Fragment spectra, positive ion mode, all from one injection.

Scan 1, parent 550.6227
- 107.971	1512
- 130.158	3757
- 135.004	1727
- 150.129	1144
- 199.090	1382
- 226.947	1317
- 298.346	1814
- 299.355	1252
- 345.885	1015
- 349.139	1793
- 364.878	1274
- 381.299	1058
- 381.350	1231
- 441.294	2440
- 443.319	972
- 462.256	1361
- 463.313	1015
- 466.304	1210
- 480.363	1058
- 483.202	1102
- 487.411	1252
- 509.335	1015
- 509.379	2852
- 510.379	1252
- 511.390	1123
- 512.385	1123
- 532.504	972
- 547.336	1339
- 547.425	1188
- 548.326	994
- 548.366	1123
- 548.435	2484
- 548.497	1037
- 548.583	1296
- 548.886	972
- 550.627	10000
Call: Low-mass fragments fit 150.129 C10H16N+, 130.158 C8H20N+. Retention 818 s.

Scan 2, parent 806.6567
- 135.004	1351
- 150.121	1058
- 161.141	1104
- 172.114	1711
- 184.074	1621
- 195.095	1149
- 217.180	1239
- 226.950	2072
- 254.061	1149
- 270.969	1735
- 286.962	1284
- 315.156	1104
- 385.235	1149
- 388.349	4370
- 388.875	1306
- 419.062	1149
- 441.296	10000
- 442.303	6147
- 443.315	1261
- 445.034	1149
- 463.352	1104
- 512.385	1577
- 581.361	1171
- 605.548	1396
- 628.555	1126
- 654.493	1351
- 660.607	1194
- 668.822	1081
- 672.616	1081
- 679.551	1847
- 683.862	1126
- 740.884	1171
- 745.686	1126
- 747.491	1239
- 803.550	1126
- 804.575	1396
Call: Low-mass fragments fit 161.141 C6H17N4O+, 150.121 C5H16N3O2+. Retention 824 s.

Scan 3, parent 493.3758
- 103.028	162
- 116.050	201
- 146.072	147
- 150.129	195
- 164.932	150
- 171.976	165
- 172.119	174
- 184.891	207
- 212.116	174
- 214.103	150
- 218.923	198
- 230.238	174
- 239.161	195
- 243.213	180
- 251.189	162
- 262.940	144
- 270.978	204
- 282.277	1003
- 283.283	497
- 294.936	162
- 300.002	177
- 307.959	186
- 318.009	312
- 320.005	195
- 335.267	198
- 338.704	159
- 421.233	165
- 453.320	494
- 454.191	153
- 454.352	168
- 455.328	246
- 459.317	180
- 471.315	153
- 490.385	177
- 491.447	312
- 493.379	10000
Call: Low-mass fragments fit 150.129 C10H16N+. Retention 828 s.

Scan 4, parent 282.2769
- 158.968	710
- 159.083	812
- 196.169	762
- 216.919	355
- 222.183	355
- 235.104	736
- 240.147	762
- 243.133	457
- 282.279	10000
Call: Tentative composition C18H36NO+. This scan alone may not settle the call. Retention 828 s.

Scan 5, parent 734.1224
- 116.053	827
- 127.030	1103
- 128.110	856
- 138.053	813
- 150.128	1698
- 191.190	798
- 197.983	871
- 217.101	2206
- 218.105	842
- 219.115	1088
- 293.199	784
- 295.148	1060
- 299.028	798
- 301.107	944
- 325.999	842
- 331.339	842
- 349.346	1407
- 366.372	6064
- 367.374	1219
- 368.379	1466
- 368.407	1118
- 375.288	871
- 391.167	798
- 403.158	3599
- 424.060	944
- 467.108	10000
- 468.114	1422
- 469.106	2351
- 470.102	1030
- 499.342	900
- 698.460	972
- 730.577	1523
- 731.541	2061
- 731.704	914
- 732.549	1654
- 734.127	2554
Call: Low-mass fragments fit 150.128 C10H16N+. Retention 833 s.

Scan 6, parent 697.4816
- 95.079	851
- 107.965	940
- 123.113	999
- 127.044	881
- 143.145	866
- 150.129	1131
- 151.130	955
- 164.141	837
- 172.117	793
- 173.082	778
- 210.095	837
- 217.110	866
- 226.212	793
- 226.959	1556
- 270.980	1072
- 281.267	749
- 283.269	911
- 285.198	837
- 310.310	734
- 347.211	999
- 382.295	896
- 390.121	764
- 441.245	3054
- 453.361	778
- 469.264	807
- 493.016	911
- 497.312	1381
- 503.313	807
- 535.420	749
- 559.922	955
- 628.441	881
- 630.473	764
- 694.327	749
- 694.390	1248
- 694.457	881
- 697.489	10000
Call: Losses from the precursor: C6H10O5 to 535.420. Low-mass fragments fit 150.129 C10H16N+. Retention 845 s.

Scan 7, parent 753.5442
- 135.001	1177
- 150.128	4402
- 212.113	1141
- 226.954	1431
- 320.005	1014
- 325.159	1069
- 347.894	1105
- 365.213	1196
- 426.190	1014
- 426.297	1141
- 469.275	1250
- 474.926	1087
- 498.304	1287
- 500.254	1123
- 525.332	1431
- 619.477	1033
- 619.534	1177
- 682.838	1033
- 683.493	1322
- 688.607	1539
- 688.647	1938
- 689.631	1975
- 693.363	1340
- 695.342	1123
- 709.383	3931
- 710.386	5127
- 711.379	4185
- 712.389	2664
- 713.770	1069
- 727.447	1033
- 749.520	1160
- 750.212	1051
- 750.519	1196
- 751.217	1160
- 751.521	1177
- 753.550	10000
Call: Low-mass fragments fit 150.128 C10H16N+. Retention 864 s.

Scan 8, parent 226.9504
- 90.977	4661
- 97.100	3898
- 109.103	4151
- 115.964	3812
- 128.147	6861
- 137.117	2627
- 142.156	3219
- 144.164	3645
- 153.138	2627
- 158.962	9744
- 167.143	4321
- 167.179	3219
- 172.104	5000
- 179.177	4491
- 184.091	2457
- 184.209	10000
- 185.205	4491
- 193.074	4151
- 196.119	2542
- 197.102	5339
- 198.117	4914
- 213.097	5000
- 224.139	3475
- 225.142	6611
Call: Unknown. Retention 870 s.

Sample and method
Species: Actinomyces meyeri
Mass spectrometer: maXis
Material: biofilm extract
Study: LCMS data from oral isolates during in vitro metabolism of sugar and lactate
